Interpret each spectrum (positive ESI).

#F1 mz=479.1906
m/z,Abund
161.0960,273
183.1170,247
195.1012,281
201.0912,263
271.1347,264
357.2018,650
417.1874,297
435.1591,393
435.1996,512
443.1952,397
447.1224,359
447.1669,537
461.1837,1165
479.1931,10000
Mass differences fit CO2 to 435.1996. Retention 5.3 min.

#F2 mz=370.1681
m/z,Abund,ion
67.0538,789,C5H7+
84.0439,5278,C4H6NO+
94.0646,1242,C6H8N+
109.0643,945,C7H9O+
116.0160,426,C4H6NOS+
118.0316,1055,C4H8NOS+
127.0749,2354,C7H11O2+
128.0524,10000,C6H10NS+
129.0560,853,
184.0786,1652,C9H14NOS+ (loss of C9H14O4)
220.1326,435,C13H18NO2+ (loss of C5H10O3S)
254.1203,481,C13H20NO2S+ (loss of C5H8O3)
310.1462,637,C16H24NO3S+ (loss of C2H4O2)
370.1656,503,precursor
Ion C18H28NO5S+, likely [M+H]+ of C18H27NO5S; structure open. Confidence 0.84. Retention 5.3 min.

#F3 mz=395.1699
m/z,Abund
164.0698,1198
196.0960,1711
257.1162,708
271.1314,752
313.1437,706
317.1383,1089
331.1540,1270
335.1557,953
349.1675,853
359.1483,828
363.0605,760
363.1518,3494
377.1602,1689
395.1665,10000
The ion is C20H27O8+. Retention 5.3 min.

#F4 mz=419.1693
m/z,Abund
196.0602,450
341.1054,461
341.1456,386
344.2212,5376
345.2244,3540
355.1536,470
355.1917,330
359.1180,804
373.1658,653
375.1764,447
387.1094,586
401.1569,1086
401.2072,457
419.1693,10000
The ion is C22H27O8+. A better scan would help confirm this. Retention 5.3 min.

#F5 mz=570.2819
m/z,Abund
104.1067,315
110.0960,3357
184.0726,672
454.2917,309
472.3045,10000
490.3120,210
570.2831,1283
Tentative formulas, best first: C28H45NO9P+, score 0.67. The first would be C28H44NO9P as [M+H]+. Assuming C28H45NO9P+: assigned ions: 472.3045 C28H42NO5+, 184.0726 C5H15NO4P+, 110.0960 C7H12N+. Mass differences fit H3PO4 to 472.3045. Retention 5.3 min.

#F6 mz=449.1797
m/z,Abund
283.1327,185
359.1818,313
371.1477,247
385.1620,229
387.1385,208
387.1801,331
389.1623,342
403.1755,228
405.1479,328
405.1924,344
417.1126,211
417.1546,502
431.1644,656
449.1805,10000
The ion is C23H29O9+. A better scan would help confirm this. Retention 5.4 min.

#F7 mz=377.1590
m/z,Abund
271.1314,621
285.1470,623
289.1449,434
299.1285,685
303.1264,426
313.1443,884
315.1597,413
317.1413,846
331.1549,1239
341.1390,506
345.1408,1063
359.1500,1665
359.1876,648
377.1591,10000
The ion is C20H25O7+. This ion alone may not settle the call. Retention 5.4 min.

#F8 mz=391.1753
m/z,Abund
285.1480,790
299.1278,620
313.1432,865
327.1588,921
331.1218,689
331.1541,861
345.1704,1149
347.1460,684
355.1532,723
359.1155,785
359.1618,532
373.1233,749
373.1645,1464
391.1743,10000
Ion C21H27O7+, likely [M+H]+ of C21H26O7; structure open. Retention 5.4 min.

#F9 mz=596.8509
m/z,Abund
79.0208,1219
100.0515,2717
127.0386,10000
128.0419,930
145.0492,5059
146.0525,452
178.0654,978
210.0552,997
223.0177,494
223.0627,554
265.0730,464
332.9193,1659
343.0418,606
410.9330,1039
By mass alone: 145.0492 C6H9O4+, 127.0386 C6H7O3+. Retention 5.4 min.

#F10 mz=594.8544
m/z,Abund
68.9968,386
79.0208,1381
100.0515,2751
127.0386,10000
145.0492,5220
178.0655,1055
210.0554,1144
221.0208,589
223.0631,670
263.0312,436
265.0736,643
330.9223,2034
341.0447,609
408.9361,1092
By mass alone: 145.0492 C6H9O4+, 127.0386 C6H7O3+. Retention 5.4 min.

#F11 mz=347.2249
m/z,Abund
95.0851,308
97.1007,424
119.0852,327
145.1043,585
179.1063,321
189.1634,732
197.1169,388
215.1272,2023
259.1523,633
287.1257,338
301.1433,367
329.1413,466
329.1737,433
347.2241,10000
By mass alone: 119.0852 C9H11+, 97.1007 C7H13+, 95.0851 C7H11+. Retention 5.5 min.

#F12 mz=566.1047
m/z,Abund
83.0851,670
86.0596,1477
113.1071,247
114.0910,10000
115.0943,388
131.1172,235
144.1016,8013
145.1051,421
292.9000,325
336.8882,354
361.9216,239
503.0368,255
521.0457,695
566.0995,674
By mass alone: 144.1016 C7H14NO2+, 114.0910 C6H12NO+, 86.0596 C4H8NO+, 83.0851 C6H11+. Retention 5.5 min.

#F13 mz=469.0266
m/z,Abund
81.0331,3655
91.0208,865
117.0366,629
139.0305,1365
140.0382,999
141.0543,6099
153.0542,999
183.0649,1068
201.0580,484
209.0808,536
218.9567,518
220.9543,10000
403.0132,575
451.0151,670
By mass alone: 153.0542 C8H9O3+, 141.0543 C7H9O3+, 81.0331 C5H5O+. Retention 5.5 min.

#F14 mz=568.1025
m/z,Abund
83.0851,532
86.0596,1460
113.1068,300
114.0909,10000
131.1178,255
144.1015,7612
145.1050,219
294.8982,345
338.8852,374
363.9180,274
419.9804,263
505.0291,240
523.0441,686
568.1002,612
By mass alone: 144.1015 C7H14NO2+, 114.0909 C6H12NO+, 86.0596 C4H8NO+, 83.0851 C6H11+. Retention 5.5 min.

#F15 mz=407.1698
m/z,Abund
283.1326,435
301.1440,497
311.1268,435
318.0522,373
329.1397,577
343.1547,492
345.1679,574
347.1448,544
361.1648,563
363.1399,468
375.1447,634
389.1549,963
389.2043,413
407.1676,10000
The ion is C21H27O8+. Retention 5.6 min.

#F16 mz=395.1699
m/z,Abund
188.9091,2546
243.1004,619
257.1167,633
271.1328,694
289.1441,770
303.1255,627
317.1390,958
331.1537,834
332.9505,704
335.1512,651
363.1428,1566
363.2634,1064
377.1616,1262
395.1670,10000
Ion C20H27O8+, likely [M+H]+ of C20H26O8; structure open. Retention 5.6 min.

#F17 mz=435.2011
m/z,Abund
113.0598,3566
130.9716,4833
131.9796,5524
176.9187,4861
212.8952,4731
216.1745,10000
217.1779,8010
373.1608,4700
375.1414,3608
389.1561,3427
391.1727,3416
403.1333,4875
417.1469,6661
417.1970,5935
Tentative composition C23H31O8+. Retention 5.6 min.

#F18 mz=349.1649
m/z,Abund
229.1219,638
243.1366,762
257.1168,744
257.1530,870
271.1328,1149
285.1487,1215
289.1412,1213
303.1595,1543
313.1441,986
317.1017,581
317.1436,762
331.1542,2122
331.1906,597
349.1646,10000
The ion is C19H25O6+. A better scan would help confirm this. Retention 5.7 min.

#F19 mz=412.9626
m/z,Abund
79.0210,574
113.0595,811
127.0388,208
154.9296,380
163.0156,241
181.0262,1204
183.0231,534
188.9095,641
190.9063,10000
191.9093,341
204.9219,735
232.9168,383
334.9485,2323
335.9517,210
Reads as inorganic or metal-containing ion. Confidence 0.80. Retention 5.7 min.

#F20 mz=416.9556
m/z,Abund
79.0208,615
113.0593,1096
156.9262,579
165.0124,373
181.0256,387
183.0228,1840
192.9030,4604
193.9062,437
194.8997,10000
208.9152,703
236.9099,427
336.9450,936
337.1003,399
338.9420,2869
Reads as inorganic or metal-containing ion. Confidence 0.80. Retention 5.7 min.

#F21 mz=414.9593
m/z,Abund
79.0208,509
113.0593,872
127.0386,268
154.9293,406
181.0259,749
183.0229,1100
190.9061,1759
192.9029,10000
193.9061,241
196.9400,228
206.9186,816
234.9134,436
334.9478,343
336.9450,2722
Reads as inorganic or metal-containing ion. Confidence 0.80. Retention 5.7 min.

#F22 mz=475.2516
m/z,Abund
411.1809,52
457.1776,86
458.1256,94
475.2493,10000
The ion is C21H40NaO10+. This ion alone may not settle the call. Retention 5.7 min.

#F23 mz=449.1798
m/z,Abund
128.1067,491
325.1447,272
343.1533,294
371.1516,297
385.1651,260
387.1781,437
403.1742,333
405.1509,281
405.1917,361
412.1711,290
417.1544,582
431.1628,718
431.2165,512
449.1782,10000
Tentative composition C23H29O9+. A better scan would help confirm this. Retention 5.8 min.

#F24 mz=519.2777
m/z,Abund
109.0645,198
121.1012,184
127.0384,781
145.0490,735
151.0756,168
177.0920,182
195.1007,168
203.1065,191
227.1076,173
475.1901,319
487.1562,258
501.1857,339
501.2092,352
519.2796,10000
By mass alone: 145.0490 C6H9O4+, 127.0384 C6H7O3+, 109.0645 C7H9O+. Retention 5.8 min.

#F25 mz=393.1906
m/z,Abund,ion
315.1222,951,C18H19O5+ (loss of C3H10O2)
315.1585,1229,C19H23O4+ (loss of C2H6O3)
329.1737,1138,C20H25O4+ (loss of CH2O2 + H2O)
331.1520,832,C19H23O5+ (loss of C2H6O2)
333.1329,1196,
333.1702,952,
347.1501,1067,
347.1853,1081,
349.1615,1274,
357.1678,1180,C21H25O5+ (loss of 2 H2O)
361.1255,1600,
375.1436,1712,
375.1765,1908,
393.1888,10000,precursor
Ion C21H29O7+, likely [M+H]+ of C21H28O7; structure open. Class: Prenol lipids. Confidence 0.79. Retention 5.9 min.
Structure candidates for C21H28O7 [M+H]+, most likely first: 0.20 Nothospondin, COC1=C(C)C2CC(=O)OC3CC4C(C)C(O)C(O)C(=O)C4(C)C(C1=O)C32C; 0.08 COC1=CC(C)C2CC3OC(=O)CC4C(C)(O)C(=O)C(O)C(C2(C)C1=O)C34C; 0.06 COC1=CC(=O)C2CC3OC(=O)CC4C(C)C(OC)C(O)C(C2(C)C1=O)C34C; 0.66 none of these

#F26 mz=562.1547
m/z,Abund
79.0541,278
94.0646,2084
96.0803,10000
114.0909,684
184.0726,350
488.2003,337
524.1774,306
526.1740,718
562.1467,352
Tentative formulas, best first: C26H28NO13+, score 0.73. By mass alone: 114.0909 C6H12NO+, 96.0803 C6H10N+, 94.0646 C6H8N+. Retention 6.0 min.

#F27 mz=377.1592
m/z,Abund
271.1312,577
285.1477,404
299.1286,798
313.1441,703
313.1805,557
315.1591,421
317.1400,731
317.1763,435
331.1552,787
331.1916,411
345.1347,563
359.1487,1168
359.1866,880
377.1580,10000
Ion C20H25O7+, likely [M+H]+ of C20H24O7; structure open. Retention 6.0 min.

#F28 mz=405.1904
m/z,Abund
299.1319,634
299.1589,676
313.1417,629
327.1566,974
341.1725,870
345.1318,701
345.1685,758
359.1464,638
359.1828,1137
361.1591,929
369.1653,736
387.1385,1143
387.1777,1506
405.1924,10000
Mass differences fit H2O to 387.1777, CH2O2 to 359.1828, C2H4O2 to 345.1685, CH2O2 + H2O to 341.1725. Retention 6.0 min.

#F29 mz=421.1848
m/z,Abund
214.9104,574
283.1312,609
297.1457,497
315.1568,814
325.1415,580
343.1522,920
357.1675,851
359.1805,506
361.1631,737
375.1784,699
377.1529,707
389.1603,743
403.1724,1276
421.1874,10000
Mass differences fit H2O to 403.1724, CH2O2 to 375.1784, C2H4O2 to 361.1631, CH2O2 + H2O to 357.1675. Retention 6.0 min.

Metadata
Source given for the study: environmental samples
Instrument: LTQ Orbitrap Elite
Study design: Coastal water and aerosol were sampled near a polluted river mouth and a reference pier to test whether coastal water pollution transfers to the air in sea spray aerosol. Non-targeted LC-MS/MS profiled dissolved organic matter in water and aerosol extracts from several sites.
Latitude and longitude as deposited: 32.58 N, 117.14 W
Site: Imperial Beach
Method: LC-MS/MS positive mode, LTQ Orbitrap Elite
Material: seawater or river water
Setting: pier ocean water
Extract: PPL solid-phase extraction
Project: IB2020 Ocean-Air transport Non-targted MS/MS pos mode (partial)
